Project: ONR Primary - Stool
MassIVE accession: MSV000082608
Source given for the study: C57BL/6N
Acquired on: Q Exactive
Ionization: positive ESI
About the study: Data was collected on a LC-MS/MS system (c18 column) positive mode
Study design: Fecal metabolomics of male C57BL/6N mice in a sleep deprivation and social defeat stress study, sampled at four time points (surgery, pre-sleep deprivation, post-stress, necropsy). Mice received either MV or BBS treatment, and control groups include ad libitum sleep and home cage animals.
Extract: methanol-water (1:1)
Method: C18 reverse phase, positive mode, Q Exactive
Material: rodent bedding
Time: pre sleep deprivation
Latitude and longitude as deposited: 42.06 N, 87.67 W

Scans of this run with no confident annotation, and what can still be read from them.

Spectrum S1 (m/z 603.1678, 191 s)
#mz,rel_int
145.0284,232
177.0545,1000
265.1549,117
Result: Ion formula probably C27H32NaO14+. (p = 0.72).
Peaks:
- 177.0545: C10H9O3+
- 145.0284: C9H5O2+

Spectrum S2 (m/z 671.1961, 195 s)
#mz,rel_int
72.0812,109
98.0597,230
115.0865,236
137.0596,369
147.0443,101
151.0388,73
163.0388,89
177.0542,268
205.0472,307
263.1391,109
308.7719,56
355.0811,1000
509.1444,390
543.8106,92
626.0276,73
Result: Neutral losses: C6H10O5 to 509.1444. Low-mass fragments fit 115.0865 C5H11N2O+, 98.0597 C5H8NO+, 72.0812 C4H10N+. Formula: undetermined. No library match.

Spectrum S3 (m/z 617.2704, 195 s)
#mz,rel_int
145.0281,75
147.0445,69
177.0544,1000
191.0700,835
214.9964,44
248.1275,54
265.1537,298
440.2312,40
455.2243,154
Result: Candidate ion formulas, none certain: C31H41N2O11+ (score 0.26, explains 91%). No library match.

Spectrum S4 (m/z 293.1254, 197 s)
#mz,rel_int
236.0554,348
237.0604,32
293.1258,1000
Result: [M+Na]+ of C16H18N2O2, probably Quinolactacin A, CCC(C)C1N=C(O)c2c1n(C)c1ccccc1c2=O. (p = 0.74).
Peaks:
- 293.1258: C16H18N2NaO2+ (precursor)
- 236.0554: C12H9N2NaO2+•
Candidates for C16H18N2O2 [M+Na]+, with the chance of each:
- Quinolactacin A, CCC(C)C1N=C(O)c2c1n(C)c1ccccc1c2=O, p=0.74
- Quinolactacin E, CC(C)CC1NC(=O)c2c1n(C)c1ccccc1c2=O, p=0.04
- other, p=0.22

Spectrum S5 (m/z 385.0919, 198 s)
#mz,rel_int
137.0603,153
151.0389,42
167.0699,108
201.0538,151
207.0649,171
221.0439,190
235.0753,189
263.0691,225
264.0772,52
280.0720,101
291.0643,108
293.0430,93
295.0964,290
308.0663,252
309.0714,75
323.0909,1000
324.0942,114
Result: Ion C20H17O8+, likely [M+H]+ of C20H16O8; structure open. (p = 0.88).
Peaks:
- 323.0909: C19H15O5+ (CH2O3 lost)
- 295.0964: C18H15O4+ (C2H2O4 lost)
- 291.0643: C18H11O4+ (C2H6O4 lost)
- 280.0720: C17H12O4+•
- 263.0691: C17H11O3+
- 235.0753: C16H11O2+
- 221.0439: C11H9O5+
- 207.0649: C11H11O4+
- 201.0538: C12H9O3+
- 167.0699: C9H11O3+
- 151.0389: C8H7O3+
- 137.0603: C8H9O2+

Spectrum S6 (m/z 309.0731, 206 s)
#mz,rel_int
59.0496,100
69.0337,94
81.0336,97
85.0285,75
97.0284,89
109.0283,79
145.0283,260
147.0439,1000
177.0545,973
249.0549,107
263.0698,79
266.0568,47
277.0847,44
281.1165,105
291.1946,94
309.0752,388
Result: Ion formula probably C16H14NaO5+. Another ion of the same compound would help confirm this. (p = 0.86).
Peaks:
- 309.0752: C16H14NaO5+ (precursor)
- 249.0549: C16H9O3+ (H5NaO2 lost)
- 177.0545: C10H9O3+
- 147.0439: C9H7O2+
- 145.0283: C9H5O2+
- 109.0283: C6H5O2+
- 97.0284: C5H5O2+
- 85.0285: C4H5O2+
- 81.0336: C5H5O+
- 69.0337: C4H5O+
- 59.0496: C3H7O+

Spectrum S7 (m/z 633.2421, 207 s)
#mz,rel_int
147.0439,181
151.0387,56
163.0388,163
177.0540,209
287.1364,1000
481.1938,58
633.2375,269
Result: Candidate ion formulas, none certain: C26H41N4O12S+ (score 0.13, explains 95%). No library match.

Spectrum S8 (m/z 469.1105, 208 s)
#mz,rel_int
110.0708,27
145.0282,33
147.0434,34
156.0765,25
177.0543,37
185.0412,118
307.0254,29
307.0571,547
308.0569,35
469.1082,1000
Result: Ion formula probably C22H22NaO10+. (p = 0.87).
Peaks:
- 469.1082: C22H22NaO10+ (precursor)
- 307.0571: C16H12NaO5+
- 185.0412: C6H10NaO5+
- 177.0543: C10H9O3+
- 147.0434: C9H7O2+
- 145.0282: C9H5O2+

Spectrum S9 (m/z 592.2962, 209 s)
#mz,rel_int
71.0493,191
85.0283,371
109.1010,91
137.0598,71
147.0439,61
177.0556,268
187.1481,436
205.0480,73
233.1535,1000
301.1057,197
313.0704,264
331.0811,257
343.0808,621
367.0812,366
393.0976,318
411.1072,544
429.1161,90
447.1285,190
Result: Ion C27H46NO13+, likely [M+NH4]+ of C27H42O13; structure open.

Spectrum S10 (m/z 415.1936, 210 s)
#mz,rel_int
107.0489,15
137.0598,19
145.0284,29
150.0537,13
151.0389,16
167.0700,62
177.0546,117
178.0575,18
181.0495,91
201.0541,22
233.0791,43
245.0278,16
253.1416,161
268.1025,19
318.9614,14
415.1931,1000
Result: Neutral losses: C6H10O5 to 253.1416. Low-mass fragments fit 137.0598 C8H9O2+, 107.0489 C7H7O+. Formula: undetermined. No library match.

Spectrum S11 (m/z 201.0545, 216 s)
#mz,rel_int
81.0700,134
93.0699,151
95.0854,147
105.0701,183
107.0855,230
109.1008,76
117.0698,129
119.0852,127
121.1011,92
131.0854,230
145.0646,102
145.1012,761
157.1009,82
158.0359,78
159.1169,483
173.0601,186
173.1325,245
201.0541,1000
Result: Ion formula probably C12H9O3+.

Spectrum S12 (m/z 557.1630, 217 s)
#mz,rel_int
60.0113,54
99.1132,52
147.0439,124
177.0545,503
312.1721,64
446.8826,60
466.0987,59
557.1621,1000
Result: Ion formula probably C26H30NaO12+. This scan alone may not settle the call. (p = 0.69).
Peaks:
- 557.1621: C26H30NaO12+ (precursor)
- 312.1721: C20H24O3+•
- 177.0545: C10H9O3+
- 147.0439: C9H7O2+

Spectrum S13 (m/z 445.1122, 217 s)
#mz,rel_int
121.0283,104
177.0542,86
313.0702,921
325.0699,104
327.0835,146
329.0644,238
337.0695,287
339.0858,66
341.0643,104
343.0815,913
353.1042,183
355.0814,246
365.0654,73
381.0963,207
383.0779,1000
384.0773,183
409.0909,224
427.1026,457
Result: Ion C22H21O10+, likely [M+H]+ of C22H20O10; structure open. Likely class: Flavonoids. (p = 0.71).
Peaks:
- 427.1026: C22H19O9+ (H2O lost)
- 409.0909: C22H17O8+ (2 H2O lost)
- 381.0963: C21H17O7+ (CH2O2 + H2O lost)
- 365.0654: C20H13O7+ (C2H8O3 lost)
- 355.0814: C19H15O7+ (C3H6O3 lost)
- 343.0815: C18H15O7+
- 341.0643: C18H13O7+
- 339.0858: C19H15O6+
- 337.0695: C19H13O6+
- 329.0644: C17H13O7+
- 325.0699: C18H13O6+
- 313.0702: C17H13O6+
- 177.0542: C10H9O3+
- 121.0283: C7H5O2+

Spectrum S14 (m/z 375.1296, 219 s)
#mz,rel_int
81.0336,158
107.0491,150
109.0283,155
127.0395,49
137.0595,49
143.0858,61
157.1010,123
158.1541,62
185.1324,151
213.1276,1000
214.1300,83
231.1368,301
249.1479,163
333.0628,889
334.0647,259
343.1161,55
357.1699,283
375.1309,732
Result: Low-mass fragments fit 158.1541 C9H20NO+, 157.1010 C12H13+, 143.0858 C11H11+, 109.0283 C6H5O2+, 107.0491 C7H7O+, 81.0336 C5H5O+. Formula: undetermined. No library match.

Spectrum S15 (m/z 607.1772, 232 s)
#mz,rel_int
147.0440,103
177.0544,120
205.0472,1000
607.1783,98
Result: [M+Na]+ of C30H32O12; a weak lead is benzoylpaeoniflorin, CC12CC3(O)OC(O1)C1(COC(=O)c4ccccc4)C3CC21OC1OC(COC(=O)c2ccccc2)C(O)C(O)C1O or something close to it. (p = 0.63).
Peaks:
- 607.1783: C30H32NaO12+ (precursor)
- 205.0472: C9H10NaO4+
- 177.0544: C10H9O3+
- 147.0440: C9H7O2+
Candidates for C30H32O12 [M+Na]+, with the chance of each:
- benzoylpaeoniflorin, CC12CC3(O)OC(O1)C1(COC(=O)c4ccccc4)C3CC21OC1OC(COC(=O)c2ccccc2)C(O)C(O)C1O, p=0.22
- COC1OC2(C)CC(=O)C3CC2(OC2OC(OC(=O)c4ccccc4)C(O)C(O)C2O)C13COC(=O)c1ccccc1, p=0.13
- COC12CC3(C)OC(O1)C1(COC(=O)c4ccccc4)C2CC31OC1OC(OC(=O)c2ccccc2)C(O)C(O)C1O, p=0.10
- 2'-O-Benzoylpaeoniflorin, CC12CC3(O)OC(O1)C1(COC(=O)c4ccccc4)C3CC21OC1OC(CO)C(O)C(O)C1OC(=O)c1ccccc1, p=0.06
- other, p=0.49
